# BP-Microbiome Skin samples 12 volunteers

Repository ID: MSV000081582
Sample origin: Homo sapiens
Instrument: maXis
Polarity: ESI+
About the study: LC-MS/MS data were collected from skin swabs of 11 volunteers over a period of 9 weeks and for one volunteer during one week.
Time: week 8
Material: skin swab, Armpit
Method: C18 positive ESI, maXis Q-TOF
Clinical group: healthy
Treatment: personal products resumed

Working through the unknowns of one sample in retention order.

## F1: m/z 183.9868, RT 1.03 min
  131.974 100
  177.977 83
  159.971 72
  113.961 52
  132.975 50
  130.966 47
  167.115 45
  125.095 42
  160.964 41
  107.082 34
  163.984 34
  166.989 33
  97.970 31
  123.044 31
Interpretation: Reads as inorganic or metal-containing ion. A better scan would help confirm this.

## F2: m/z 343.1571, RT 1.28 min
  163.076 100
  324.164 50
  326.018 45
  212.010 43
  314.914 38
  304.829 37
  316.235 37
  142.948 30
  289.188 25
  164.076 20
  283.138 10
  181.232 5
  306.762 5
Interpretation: Best ion formula, uncertain: C20H23O5+. A better scan would help confirm this. Some main peaks are unassigned, so the spectrum may be mixed.

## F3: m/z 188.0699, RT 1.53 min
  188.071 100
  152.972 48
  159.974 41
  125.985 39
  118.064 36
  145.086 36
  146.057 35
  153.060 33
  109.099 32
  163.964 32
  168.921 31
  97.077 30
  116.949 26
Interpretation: The ion is C11H10NO2+. A better scan would help confirm this. Some main peaks are unassigned, so the spectrum may be mixed.

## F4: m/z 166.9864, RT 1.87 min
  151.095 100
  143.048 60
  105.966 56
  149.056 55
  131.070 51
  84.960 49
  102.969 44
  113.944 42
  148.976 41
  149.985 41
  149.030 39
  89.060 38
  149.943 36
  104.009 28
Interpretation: Neutral losses: H2O to 148.976, CH2O2 + H2O to 102.969.

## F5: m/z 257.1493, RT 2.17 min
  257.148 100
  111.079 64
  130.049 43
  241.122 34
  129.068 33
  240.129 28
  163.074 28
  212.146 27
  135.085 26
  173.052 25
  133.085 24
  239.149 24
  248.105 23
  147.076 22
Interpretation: Best ion formula, uncertain: C12H21N2O4+. A better scan would help confirm this.

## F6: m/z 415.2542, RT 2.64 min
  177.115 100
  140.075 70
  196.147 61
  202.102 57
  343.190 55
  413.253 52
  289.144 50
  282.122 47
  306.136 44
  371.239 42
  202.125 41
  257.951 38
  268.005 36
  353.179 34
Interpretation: The ion is C18H39O10+. A better scan would help confirm this. Some main peaks are unassigned, so the spectrum may be mixed.

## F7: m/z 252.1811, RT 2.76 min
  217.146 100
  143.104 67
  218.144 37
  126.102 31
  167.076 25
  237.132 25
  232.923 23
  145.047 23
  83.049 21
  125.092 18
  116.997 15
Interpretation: Best ion formula, uncertain: C11H26NO5+. Some main peaks are unassigned, so the spectrum may be mixed.

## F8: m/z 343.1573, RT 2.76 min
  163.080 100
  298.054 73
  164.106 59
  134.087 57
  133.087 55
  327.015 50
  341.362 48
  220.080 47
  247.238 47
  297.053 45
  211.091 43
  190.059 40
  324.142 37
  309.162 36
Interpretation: Best ion formula, uncertain: C20H23O5+. A better scan would help confirm this. Some main peaks are unassigned, so the spectrum may be mixed.

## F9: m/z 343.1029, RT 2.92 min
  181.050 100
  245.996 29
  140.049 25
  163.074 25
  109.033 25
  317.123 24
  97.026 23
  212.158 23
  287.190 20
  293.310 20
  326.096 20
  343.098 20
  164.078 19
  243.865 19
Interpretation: Best ion formula, uncertain: C15H19O9+. A better scan would help confirm this. Some main peaks are unassigned, so the spectrum may be mixed.

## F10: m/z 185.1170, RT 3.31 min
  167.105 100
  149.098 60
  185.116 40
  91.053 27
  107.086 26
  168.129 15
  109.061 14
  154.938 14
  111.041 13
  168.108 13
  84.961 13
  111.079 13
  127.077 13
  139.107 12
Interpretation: Likely formula C10H16O3 ([M+H]+, ion C10H17O3+).

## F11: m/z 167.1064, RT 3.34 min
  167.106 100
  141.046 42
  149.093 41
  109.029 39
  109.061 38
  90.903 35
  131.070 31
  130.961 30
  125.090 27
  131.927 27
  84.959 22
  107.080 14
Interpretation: Best ion formula, uncertain: C10H15O2+. A better scan would help confirm this. Some main peaks are unassigned, so the spectrum may be mixed.

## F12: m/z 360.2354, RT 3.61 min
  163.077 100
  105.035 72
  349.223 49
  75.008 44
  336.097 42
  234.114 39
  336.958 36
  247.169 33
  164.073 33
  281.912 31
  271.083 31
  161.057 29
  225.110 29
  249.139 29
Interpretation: Fragments with one fitting formula: 75.008 C2H3O3+.

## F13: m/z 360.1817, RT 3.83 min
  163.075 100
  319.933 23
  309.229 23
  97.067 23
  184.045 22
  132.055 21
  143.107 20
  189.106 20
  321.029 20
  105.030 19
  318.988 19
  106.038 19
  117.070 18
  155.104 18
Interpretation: Best ion formula, uncertain: C20H26NO5+. Some main peaks are unassigned, so the spectrum may be mixed.

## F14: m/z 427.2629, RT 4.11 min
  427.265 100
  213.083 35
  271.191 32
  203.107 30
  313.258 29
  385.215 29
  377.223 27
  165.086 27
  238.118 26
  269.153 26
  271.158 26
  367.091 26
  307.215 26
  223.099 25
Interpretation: Neutral losses: C3H6 to 385.215. Candidate ion formulas, none certain: C22H39N2O4S+, score 0.16.

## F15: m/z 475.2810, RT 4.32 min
  179.050 100 = C13H7O+
  475.280 60 = C23H43N2O6S+ precursor
  87.075 45
  147.104 44
  255.149 37 = C16H19N2O+
  413.156 33
  272.076 33
  105.070 32 = C8H9+
  245.223 30 = C13H29N2O2+
  199.165 30
  161.138 29
  217.138 29 = C10H21N2OS+
  116.018 28
  271.145 28 = C13H23N2O2S+
Interpretation: Likely formula C23H42N2O6S ([M+H]+, ion C23H43N2O6S+). Class: Carboxylic acids and derivatives. A better scan would help confirm this.

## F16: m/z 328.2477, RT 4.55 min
  328.249 100 = C18H34NO4+ precursor
  185.152 31 = C11H21O2+ (C7H13NO2 lost)
  269.174 28 = C15H25O4+ (C3H9N lost)
  285.182 25
  111.117 21 = C8H15+
  85.028 19 = C4H5O2+
  293.212 19 = C18H29O3+ (H2O + NH3 lost)
  326.185 17
  85.045 16
  177.113 14
  270.175 14
  308.202 14
  157.118 13
  265.179 13 = C16H25O3+ (C2H9NO lost)
Interpretation: Best ion formula, uncertain: C18H34NO4+.

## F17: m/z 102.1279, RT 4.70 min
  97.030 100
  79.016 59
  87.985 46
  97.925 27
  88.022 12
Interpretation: Best ion formula, uncertain: C6H16N+. Some main peaks are unassigned, so the spectrum may be mixed.

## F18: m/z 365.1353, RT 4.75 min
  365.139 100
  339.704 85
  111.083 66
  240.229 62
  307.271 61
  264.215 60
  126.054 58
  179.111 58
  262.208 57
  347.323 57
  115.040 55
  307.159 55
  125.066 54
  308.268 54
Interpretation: Best ion formula, uncertain: C20H22NaO5+. This ion alone may not settle the call. Some main peaks are unassigned, so the spectrum may be mixed.

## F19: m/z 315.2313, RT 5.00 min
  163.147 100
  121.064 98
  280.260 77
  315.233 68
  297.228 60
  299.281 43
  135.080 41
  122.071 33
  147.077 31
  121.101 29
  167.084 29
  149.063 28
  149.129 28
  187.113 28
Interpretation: Fragments with one fitting formula: 121.101 C9H13+.

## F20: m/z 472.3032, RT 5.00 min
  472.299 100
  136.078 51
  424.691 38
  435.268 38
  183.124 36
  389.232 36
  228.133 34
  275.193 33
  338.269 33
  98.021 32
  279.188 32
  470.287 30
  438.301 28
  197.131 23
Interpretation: The ion is C26H43NNaO5+. This ion alone may not settle the call.

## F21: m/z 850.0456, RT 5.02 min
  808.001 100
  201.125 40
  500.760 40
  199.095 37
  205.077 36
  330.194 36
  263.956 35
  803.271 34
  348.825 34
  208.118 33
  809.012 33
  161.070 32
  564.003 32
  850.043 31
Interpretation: Neutral losses: C3H6 to 808.001.

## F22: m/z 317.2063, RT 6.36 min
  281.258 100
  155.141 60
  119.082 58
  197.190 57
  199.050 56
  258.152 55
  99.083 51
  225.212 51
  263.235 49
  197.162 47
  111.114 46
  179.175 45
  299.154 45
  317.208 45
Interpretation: Best ion formula, uncertain: C18H30NaO3+. This ion alone may not settle the call. Some main peaks are unassigned, so the spectrum may be mixed.

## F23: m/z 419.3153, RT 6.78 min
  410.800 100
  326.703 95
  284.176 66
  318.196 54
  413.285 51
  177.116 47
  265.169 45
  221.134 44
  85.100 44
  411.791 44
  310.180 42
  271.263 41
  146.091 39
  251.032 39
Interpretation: Fragments with one fitting formula: 85.100 C6H13+.

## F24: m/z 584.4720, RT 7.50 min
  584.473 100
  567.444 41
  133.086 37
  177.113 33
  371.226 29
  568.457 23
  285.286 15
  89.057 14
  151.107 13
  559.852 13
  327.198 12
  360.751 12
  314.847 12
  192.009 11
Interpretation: Best ion formula, uncertain: C30H66NO9+.

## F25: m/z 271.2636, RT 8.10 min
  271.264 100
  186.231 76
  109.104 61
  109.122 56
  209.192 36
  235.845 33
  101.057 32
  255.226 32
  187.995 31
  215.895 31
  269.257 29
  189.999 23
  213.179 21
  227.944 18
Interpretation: Best ion formula, uncertain: C17H35O2+. A better scan would help confirm this. Some main peaks are unassigned, so the spectrum may be mixed.

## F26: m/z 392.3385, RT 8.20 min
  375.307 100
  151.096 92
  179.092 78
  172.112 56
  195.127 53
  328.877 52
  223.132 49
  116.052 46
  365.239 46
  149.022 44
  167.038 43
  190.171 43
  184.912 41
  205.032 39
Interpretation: Candidate ion formulas, none certain: C21H46NO5+, score 0.26.

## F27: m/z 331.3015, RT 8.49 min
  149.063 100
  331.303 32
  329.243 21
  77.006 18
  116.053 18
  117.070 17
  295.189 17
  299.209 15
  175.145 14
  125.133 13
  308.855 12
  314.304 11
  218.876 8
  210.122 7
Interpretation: Fragments with one fitting formula: 125.133 C9H17+, 117.070 C9H9+.

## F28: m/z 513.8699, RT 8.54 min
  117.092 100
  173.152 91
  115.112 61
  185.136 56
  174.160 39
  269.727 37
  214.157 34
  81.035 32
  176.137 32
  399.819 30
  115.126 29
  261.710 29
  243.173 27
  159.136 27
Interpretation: Fragments with one fitting formula: 174.160 C8H20N3O+, 81.035 C5H5O+.

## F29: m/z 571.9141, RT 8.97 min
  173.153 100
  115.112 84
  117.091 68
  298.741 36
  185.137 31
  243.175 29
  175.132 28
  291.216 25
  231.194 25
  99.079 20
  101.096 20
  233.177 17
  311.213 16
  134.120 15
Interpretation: No confident match or formula.

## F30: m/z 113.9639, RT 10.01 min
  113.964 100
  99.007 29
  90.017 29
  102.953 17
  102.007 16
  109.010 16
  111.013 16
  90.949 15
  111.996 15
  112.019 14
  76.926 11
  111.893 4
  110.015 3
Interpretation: Reads as inorganic or metal-containing ion. A better scan would help confirm this.
